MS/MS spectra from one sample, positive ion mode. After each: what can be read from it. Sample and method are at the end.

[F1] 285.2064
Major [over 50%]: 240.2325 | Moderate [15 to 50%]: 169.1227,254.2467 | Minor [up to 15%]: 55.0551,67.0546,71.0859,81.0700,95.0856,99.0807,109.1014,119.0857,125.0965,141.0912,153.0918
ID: Ion C16H29O4+, likely [M+H]+ of C16H28O4; structure open. Some main peaks are unassigned, so the spectrum may be mixed. It comes off at 4.7 min.

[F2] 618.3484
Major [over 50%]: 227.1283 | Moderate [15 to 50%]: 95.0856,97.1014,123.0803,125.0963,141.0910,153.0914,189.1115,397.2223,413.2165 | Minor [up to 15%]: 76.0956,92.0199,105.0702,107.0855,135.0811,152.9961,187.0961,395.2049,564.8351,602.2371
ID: Best ion formula, uncertain: C30H52NO12+. This ion alone may not settle the call. (p = 0.54). It comes off at 4.7 min.
Assigned peaks: 413.2165 C21H33O8+; 397.2223 C21H33O7+; 227.1283 C12H19O4+; 189.1115 C9H17O4+; 187.0961 C9H15O4+; 153.0914 C9H13O2+; 141.0910 C8H13O2+; 135.0811 C9H11O+; 125.0963 C8H13O+; 123.0803 C8H11O+; 107.0855 C8H11+; 105.0702 C8H9+; 97.1014 C7H13+; 95.0856 C7H11+

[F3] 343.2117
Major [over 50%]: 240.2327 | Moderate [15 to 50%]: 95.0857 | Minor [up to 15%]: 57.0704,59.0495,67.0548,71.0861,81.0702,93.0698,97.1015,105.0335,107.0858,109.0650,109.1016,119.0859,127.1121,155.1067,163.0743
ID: Composition C18H31O6+; not identified further. This scan alone may not settle the call. Some main peaks are unassigned, so the spectrum may be mixed. It comes off at 4.8 min.

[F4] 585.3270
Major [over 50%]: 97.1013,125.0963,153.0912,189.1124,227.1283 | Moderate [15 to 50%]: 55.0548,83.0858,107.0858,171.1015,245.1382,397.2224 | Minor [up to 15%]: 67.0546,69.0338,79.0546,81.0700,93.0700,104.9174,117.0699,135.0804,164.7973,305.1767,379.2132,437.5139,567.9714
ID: Best ion formula, uncertain: C30H49O11+. It comes off at 4.7 min.
Assigned peaks: 397.2224 C21H33O7+; 245.1382 C12H21O5+; 227.1283 C12H19O4+; 189.1124 C9H17O4+; 171.1015 C9H15O3+; 153.0912 C9H13O2+; 135.0804 C9H11O+; 125.0963 C8H13O+; 117.0699 C9H9+; 107.0858 C8H11+; 97.1013 C7H13+; 93.0700 C7H9+; 83.0858 C6H11+; 81.0700 C6H9+; 79.0546 C6H7+; 69.0338 C4H5O+; 67.0546 C5H7+; 55.0548 C4H7+

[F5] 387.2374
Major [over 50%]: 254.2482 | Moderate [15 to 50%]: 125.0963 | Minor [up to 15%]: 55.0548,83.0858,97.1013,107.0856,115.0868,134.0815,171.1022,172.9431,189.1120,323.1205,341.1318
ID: Best ion formula, uncertain: C20H35O7+. Some main peaks are unassigned, so the spectrum may be mixed. It comes off at 4.7 min.

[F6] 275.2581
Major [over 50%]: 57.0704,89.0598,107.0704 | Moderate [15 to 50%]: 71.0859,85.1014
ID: [M+H]+ of C16H34O3; a weak lead is 2-(2-dodecoxyethoxy)ethanol, CCCCCCCCCCCCOCCOCCO or something close to it. (p = 0.51). It comes off at 4.9 min.
Assigned peaks: 107.0704 C4H11O3+; 85.1014 C6H13+; 71.0859 C5H11+; 57.0704 C4H9+
Chance of each structure for C16H34O3 [M+H]+: 2-(2-dodecoxyethoxy)ethanol, CCCCCCCCCCCCOCCOCCO, p=0.45; none of these, p=0.55

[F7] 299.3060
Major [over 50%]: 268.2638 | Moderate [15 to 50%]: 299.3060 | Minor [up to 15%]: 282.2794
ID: [M+H]+ of C18H38N2O; a weak lead is N-[3-(methylamino)propyl]tetradecanamide, CCCCCCCCCCCCCC(=O)NCCCNC or something close to it. (p = 0.66). It comes off at 4.9 min.
Assigned peaks: 299.3060 C18H39N2O+ precursor; 282.2794 C18H36NO+; 268.2638 C17H34NO+
Chance of each structure for C18H38N2O [M+H]+: N-[3-(methylamino)propyl]tetradecanamide, CCCCCCCCCCCCCC(=O)NCCCNC, p=0.66; none of these, p=0.34

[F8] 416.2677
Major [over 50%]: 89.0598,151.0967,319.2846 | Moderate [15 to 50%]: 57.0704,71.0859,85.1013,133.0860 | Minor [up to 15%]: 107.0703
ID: [M+NH4]+ of C18H38O7S; a weak lead is 2-[2-(2-dodecoxyethoxy)ethoxy]ethyl hydrogen sulfate, CCCCCCCCCCCCOCCOCCOCCOS(=O)(=O)O or something close to it. Class: Organic sulfuric acids and derivatives. (p = 0.69). It comes off at 5.0 min.
Assigned peaks: 319.2846 C18H39O4+; 151.0967 C6H15O4+; 133.0860 C6H13O3+; 107.0703 C4H11O3+; 89.0598 C4H9O2+; 85.1013 C6H13+; 71.0859 C5H11+; 57.0704 C4H9+
Chance of each structure for C18H38O7S [M+NH4]+: 2-[2-(2-dodecoxyethoxy)ethoxy]ethyl hydrogen sulfate, CCCCCCCCCCCCOCCOCCOCCOS(=O)(=O)O, p=0.69; none of these, p=0.31

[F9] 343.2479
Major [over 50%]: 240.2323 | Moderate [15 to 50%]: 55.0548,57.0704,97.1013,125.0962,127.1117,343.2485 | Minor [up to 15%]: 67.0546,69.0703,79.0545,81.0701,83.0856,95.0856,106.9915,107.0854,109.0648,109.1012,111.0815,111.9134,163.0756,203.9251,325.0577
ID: Composition C19H35O5+; not identified further. (p = 0.99). It comes off at 4.8 min.
Assigned peaks: 343.2485 C19H35O5+ precursor; 163.0756 C10H11O2+; 127.1117 C8H15O+; 125.0962 C8H13O+; 111.0815 C7H11O+; 109.1012 C8H13+; 109.0648 C7H9O+; 107.0854 C8H11+; 97.1013 C7H13+; 95.0856 C7H11+; 83.0856 C6H11+; 81.0701 C6H9+; 79.0545 C6H7+; 69.0703 C5H9+; 67.0546 C5H7+; 57.0704 C4H9+; 55.0548 C4H7+

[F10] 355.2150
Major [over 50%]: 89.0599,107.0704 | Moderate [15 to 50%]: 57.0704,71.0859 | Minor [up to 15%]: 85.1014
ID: [M+H]+ of C16H34O6S; probably 2-(2-dodecoxyethoxy)ethyl hydrogen sulfate, CCCCCCCCCCCCOCCOCCOS(=O)(=O)O or a near isomer. Class: Organic sulfuric acids and derivatives. (p = 0.72). It comes off at 4.9 min.
Assigned peaks: 107.0704 C4H11O3+; 89.0599 C4H9O2+; 85.1014 C6H13+; 71.0859 C5H11+; 57.0704 C4H9+
Chance of each structure for C16H34O6S [M+H]+: 2-(2-dodecoxyethoxy)ethyl hydrogen sulfate, CCCCCCCCCCCCOCCOCCOS(=O)(=O)O, p=0.72; none of these, p=0.28

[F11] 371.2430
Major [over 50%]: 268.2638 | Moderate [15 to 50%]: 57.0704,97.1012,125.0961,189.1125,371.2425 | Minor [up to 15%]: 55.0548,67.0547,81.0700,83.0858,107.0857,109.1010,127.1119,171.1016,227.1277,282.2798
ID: Best ion formula, uncertain: C20H35O6+. It comes off at 4.9 min.

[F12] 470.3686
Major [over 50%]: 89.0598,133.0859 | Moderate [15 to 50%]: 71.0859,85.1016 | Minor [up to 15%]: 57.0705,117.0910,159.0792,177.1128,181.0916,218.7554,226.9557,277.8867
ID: [M+NH4]+ of C23H48O8; a weak lead is CCCCCCCCCOCCOCCOCCOCCOCCOCCOCCO or something close to it. Class: Organooxygen compounds. (p = 0.52). It comes off at 5.0 min.
Assigned peaks: 177.1128 C8H17O4+; 133.0859 C6H13O3+; 117.0910 C6H13O2+; 89.0598 C4H9O2+; 85.1016 C6H13+; 71.0859 C5H11+; 57.0705 C4H9+
Chance of each structure for C23H48O8 [M+NH4]+: CCCCCCCCCOCCOCCOCCOCCOCCOCCOCCO, p=0.41; CCC(C)CCCCCOCCOCCOCCOCCOCCOCCOCCO (in silico), p=0.03; CC(C)CCCCCCOCCOCCOCCOCCOCCOCCOCCO (in silico), p=0.03; none of these, p=0.53

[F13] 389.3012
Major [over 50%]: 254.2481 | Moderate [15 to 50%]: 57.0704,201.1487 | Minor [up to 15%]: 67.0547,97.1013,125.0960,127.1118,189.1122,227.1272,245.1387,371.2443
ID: Best ion formula, uncertain: C20H41N2O5+. This ion alone may not settle the call. (p = 0.87). It comes off at 4.9 min.
Assigned peaks: 254.2481 C16H32NO+; 245.1387 C12H21O5+; 201.1487 C11H21O3+; 189.1122 C9H17O4+; 127.1118 C8H15O+; 125.0960 C8H13O+; 97.1013 C7H13+; 67.0547 C5H7+; 57.0704 C4H9+

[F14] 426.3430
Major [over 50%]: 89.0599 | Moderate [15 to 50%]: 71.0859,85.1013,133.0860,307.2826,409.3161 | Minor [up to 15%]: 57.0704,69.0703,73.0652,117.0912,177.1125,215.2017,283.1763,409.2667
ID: [M+NH4]+ of C21H44O7; a weak lead is CCCCCCCCCOCCOCCOCCOCCOCCOCCO or something close to it. Class: Organooxygen compounds. (p = 0.51). It comes off at 5.0 min.
Assigned peaks: 409.3161 C21H45O7+; 283.1763 C12H27O7+; 215.2017 C13H27O2+; 177.1125 C8H17O4+; 133.0860 C6H13O3+; 117.0912 C6H13O2+; 89.0599 C4H9O2+; 85.1013 C6H13+; 73.0652 C4H9O+; 71.0859 C5H11+; 69.0703 C5H9+; 57.0704 C4H9+
Chance of each structure for C21H44O7 [M+NH4]+: CCCCCCCCCOCCOCCOCCOCCOCCOCCO, p=0.37; CC(C)CCCCCCOCCOCCOCCOCCOCCOCCO (in silico), p=0.04; none of these, p=0.59

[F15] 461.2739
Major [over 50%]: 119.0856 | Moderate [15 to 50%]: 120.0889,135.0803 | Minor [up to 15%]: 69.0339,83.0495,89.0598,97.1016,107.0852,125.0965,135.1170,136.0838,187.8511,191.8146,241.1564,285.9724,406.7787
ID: Ion C23H41O9+, likely [M+H]+ of C23H40O9; structure open. This scan alone may not settle the call. (p = 0.81). It comes off at 4.7 min.
Assigned peaks: 135.1170 C10H15+; 135.0803 C9H11O+; 125.0965 C8H13O+; 119.0856 C9H11+; 107.0852 C8H11+; 97.1016 C7H13+; 89.0598 C4H9O2+; 83.0495 C5H7O+; 69.0339 C4H5O+

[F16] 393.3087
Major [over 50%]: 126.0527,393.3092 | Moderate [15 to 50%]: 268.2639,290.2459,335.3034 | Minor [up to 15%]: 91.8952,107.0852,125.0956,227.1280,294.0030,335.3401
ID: [M+Na]+ of C21H42N2O3; probably Myristamidopropyl betaine, CCCCCCCCCCCCCC(=O)NCCC[N+](C)(C)CC(=O)[O-] or a near isomer. Class: Carboxylic acids and derivatives. (p = 0.73). It comes off at 4.8 min.
Assigned peaks: 393.3092 C21H42N2NaO3+ precursor; 335.3034 C19H40N2NaO+; 290.2459 C17H33NNaO+; 268.2639 C17H34NO+; 126.0527 C4H9NNaO2+; 125.0956 C8H13O+; 107.0852 C8H11+
Chance of each structure for C21H42N2O3 [M+Na]+: Myristamidopropyl betaine, CCCCCCCCCCCCCC(=O)NCCC[N+](C)(C)CC(=O)[O-], p=0.73; none of these, p=0.27

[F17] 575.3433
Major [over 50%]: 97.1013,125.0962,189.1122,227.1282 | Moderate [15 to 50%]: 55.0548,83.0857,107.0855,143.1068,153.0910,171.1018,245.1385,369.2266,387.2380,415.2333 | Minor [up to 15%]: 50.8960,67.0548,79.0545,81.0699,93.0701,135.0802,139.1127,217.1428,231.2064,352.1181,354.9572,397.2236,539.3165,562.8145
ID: Best ion formula, uncertain: C29H51O11+. It comes off at 4.7 min.
Assigned peaks: 415.2333 C21H35O8+; 397.2236 C21H33O7+; 387.2380 C20H35O7+; 369.2266 C20H33O6+; 245.1385 C12H21O5+; 227.1282 C12H19O4+; 217.1428 C11H21O4+; 189.1122 C9H17O4+; 171.1018 C9H15O3+; 153.0910 C9H13O2+; 143.1068 C8H15O2+; 139.1127 C9H15O+; 135.0802 C9H11O+; 125.0962 C8H13O+; 107.0855 C8H11+; 97.1013 C7H13+; 93.0701 C7H9+; 83.0857 C6H11+; 81.0699 C6H9+; 79.0545 C6H7+; 67.0548 C5H7+; 55.0548 C4H7+

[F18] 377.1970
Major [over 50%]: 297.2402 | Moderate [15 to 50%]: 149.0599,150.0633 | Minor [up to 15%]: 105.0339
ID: Ion C16H34NaO6S+, likely [M+Na]+ of C16H34O6S; structure open. This scan alone may not settle the call. (p = 0.85). It comes off at 4.9 min.
Assigned peaks: 297.2402 C16H34NaO3+; 149.0599 C9H9O2+; 105.0339 C7H5O+
Chance of each structure for C16H34O6S [M+Na]+: 2-(2-dodecoxyethoxy)ethyl hydrogen sulfate, CCCCCCCCCCCCOCCOCCOS(=O)(=O)O, p=0.39; none of these, p=0.61

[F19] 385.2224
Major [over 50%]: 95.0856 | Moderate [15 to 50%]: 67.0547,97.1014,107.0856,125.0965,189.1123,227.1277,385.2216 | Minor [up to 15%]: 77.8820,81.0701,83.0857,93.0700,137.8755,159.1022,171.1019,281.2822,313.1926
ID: Ranked ion formulas (unconfirmed): C20H33O7+, score 0.85. Assuming C20H33O7+: main product ions: 227.1277 C12H19O4+, 189.1123 C9H17O4+, 171.1019 C9H15O3+, 159.1022 C8H15O3+, 125.0965 C8H13O+, 107.0856 C8H11+, 97.1014 C7H13+, 95.0856 C7H11+, 93.0700 C7H9+, 83.0857 C6H11+, 81.0701 C6H9+, 67.0547 C5H7+. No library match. It comes off at 4.8 min.

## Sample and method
Source: Homo sapiens
Instrument: Q Exactive
Sample metadata: material: skin swab
Study: Pharm vs Control Skin study
Keywords: Skin, Metabolomics, Drugs
